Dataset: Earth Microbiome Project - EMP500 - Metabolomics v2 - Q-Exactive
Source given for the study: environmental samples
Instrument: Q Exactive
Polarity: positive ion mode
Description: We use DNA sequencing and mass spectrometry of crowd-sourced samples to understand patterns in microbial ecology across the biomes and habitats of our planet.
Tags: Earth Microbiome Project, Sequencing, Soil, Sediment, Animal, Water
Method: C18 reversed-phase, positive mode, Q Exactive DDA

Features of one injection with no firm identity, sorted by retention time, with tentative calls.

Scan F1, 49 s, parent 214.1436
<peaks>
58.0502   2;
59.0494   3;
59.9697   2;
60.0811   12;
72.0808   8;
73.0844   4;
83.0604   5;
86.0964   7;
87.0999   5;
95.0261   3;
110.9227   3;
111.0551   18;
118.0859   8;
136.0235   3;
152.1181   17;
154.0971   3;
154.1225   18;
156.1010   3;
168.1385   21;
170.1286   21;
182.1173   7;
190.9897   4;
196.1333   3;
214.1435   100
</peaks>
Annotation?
Composition C11H20NO3+; not identified further.
Fragment ions: m/z 59.0494 C3H7O+ loss of C8H13NO2; m/z 60.0811 C3H10N+ loss of C8H10O3; m/z 72.0808 C4H10N+ loss of C7H10O3; m/z 86.0964 C5H12N+ loss of C6H8O3; m/z 118.0859 C5H12NO2+ loss of C6H8O; m/z 154.1225 C9H16NO+ loss of C2H4O2; m/z 156.1010 C8H14NO2+ loss of C3H6O; m/z 168.1385 C10H18NO+ loss of CH2O2; m/z 182.1173 C10H16NO2+ loss of CH4O; m/z 196.1333 C11H18NO2+ loss of H2O; m/z 214.1435 precursor

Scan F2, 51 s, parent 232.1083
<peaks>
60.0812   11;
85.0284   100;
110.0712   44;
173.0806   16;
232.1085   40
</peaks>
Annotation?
[M+H]+ of C12H13N3O2; a weak lead is 4-Formylaminoantipyrine, Cc1c(NC=O)c(=O)n(-c2ccccc2)n1C or something close to it. A better scan would help confirm this.
Fragment ions: m/z 85.0284 C4H5O2+ loss of C8H9N3; m/z 110.0712 C5H8N3+ loss of C7H6O2; m/z 232.1085 precursor
Chance of each structure for C12H13N3O2 [M+H]+: 4-Formylaminoantipyrine, Cc1c(NC=O)c(=O)n(-c2ccccc2)n1C (0.48); none of these (0.52)

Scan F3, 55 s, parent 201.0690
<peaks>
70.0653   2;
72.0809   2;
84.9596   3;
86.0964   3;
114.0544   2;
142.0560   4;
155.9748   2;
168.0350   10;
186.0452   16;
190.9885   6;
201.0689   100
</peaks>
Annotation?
Ion C8H13N2O2S+, likely [M+H]+ of C8H12N2O2S; structure open.
Fragment ions: m/z 70.0653 C4H8N+ loss of C4H5NO2S; m/z 72.0809 C4H10N+ loss of C4H3NO2S; m/z 86.0964 C5H12N+ loss of C3HNO2S; m/z 114.0544 C5H8NO2+ loss of C3H5NS; m/z 168.0350 C7H8N2OS+•; m/z 186.0452 C7H10N2O2S+•; m/z 201.0689 precursor

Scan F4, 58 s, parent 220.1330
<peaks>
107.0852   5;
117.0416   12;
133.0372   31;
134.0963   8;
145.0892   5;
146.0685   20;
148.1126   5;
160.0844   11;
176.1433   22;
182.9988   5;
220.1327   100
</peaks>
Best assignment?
Best ion formula, uncertain: C13H18NO2+.

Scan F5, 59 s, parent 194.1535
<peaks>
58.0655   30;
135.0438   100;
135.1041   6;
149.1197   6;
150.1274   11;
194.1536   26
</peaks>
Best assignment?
Best ion formula, uncertain: C12H20NO+.

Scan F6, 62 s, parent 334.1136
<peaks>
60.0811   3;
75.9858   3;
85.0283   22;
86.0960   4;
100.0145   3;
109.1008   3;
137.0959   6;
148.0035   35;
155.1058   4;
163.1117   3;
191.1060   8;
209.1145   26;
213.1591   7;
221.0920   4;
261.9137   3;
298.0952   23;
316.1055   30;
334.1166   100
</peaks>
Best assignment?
By mass alone: 109.1008 C8H13+, 86.0960 C5H12N+, 85.0283 C4H5O2+, 60.0811 C3H10N+.

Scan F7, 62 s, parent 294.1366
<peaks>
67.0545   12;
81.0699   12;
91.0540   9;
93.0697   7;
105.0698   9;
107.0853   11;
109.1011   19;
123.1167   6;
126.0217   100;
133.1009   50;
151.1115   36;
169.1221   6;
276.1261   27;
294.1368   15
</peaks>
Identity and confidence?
Tentatively the lipid FA 10:1;O amide of taurine (C12H23NO5S, [M+H]+).
Fragment ions: m/z 67.0545 C5H7+; m/z 81.0699 C6H9+; m/z 91.0540 C7H7+; m/z 93.0697 C7H9+; m/z 105.0698 C8H9+ loss of C4H15NO5S; m/z 107.0853 C8H11+ loss of C4H13NO5S; m/z 109.1011 C8H13+ loss of C4H11NO5S; m/z 126.0217 C2H8NO3S+ loss of C10H16O2; m/z 151.1115 C10H15O+ loss of C2H9NO4S; m/z 169.1221 C10H17O2+ loss of C2H7NO3S; m/z 276.1261 C12H22NO4S+ loss of H2O; m/z 294.1368 precursor

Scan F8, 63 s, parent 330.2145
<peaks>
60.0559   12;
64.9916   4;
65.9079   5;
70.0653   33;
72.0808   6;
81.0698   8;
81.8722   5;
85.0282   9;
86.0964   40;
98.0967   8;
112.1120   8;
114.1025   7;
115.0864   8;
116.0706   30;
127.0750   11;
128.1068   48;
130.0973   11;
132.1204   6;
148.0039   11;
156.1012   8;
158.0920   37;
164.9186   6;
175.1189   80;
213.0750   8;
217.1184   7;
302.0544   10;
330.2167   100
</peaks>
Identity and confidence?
By mass alone: 158.0920 C6H12N3O2+, 130.0973 C5H12N3O+, 128.1068 C7H14NO+, 127.0750 C7H11O2+, 116.0706 C5H10NO2+, 115.0864 C5H11N2O+, 114.1025 C5H12N3+, 112.1120 C7H14N+, 98.0967 C6H12N+, 86.0964 C5H12N+, 85.0282 C4H5O2+, 81.0698 C6H9+, 72.0808 C4H10N+, 70.0653 C4H8N+.

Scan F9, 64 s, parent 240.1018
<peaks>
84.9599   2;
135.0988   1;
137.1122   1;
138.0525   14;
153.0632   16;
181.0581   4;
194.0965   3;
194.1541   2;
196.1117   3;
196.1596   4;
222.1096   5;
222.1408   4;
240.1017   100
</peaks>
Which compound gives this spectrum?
Best ion formula, uncertain: C15H14NO2+. This ion alone may not settle the call.

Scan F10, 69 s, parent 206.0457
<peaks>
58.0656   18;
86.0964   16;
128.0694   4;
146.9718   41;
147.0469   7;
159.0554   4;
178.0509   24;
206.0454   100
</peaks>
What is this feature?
[M+Na]+ of C5H13NO4S; best candidate, uncertain: choline sulfate, C[N+](C)(C)CCOS(=O)(=O)[O-]. Class: Organic sulfuric acids and derivatives.
Fragment ions: m/z 58.0656 C3H8N+ loss of C2H5NaO4S; m/z 86.0964 C5H12N+ loss of HNaO4S; m/z 146.9718 C2H4NaO4S+ loss of C3H9N; m/z 206.0454 precursor
Chance of each structure for C5H13NO4S [M+Na]+: choline sulfate, C[N+](C)(C)CCOS(=O)(=O)[O-] (0.66); none of these (0.34)

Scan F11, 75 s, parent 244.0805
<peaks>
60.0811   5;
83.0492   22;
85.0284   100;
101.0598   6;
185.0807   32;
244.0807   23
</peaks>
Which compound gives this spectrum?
Ion C9H11N5NaO2+, likely [M+Na]+ of C9H11N5O2; structure open. This ion alone may not settle the call.
Fragment ions: m/z 83.0492 C5H7O+ loss of C4H4N5NaO; m/z 85.0284 C4H5O2+ loss of C5H6N5Na; m/z 101.0598 C5H9O2+ loss of C4H2N5Na; m/z 244.0807 precursor

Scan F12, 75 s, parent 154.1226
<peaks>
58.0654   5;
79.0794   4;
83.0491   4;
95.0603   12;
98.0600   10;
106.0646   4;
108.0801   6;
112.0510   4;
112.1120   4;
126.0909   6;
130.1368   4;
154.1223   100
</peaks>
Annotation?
Ion C9H16NO+, likely [M+H]+ of C9H15NO; structure open.
Fragment ions: m/z 58.0654 C3H8N+ loss of C6H8O; m/z 83.0491 C5H7O+ loss of C4H9N; m/z 98.0600 C5H8NO+ loss of C4H8; m/z 106.0646 C7H8N+ loss of C2H8O; m/z 108.0801 C7H10N+ loss of C2H6O; m/z 112.1120 C7H14N+ loss of C2H2O; m/z 126.0909 C7H12NO+ loss of C2H4; m/z 154.1223 precursor

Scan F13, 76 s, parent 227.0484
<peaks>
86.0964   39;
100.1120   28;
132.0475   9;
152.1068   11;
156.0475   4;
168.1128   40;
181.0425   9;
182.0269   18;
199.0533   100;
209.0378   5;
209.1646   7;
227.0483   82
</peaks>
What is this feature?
Ion C9H11N2O3S+, likely [M+H]+ of C9H10N2O3S; structure open.

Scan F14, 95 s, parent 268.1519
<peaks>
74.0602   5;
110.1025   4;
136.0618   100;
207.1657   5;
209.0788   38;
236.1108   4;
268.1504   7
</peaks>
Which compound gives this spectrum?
Composition C12H23NNaO4+; not identified further. This ion alone may not settle the call.

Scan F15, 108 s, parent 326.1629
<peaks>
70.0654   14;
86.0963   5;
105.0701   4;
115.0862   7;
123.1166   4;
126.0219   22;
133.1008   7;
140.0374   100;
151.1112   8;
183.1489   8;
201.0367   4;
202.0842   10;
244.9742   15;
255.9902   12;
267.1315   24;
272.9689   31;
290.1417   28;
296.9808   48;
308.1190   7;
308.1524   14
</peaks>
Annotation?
Mass differences fit H2O to 308.1524, 2 H2O to 290.1417. By mass alone: 151.1112 C10H15O+, 115.0862 C5H11N2O+, 70.0654 C4H8N+.

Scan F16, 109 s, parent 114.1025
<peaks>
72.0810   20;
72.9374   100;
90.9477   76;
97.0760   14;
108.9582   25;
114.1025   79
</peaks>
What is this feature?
Best ion formula, uncertain: C5H12N3+. Much of the strong signal is not assigned to this ion.
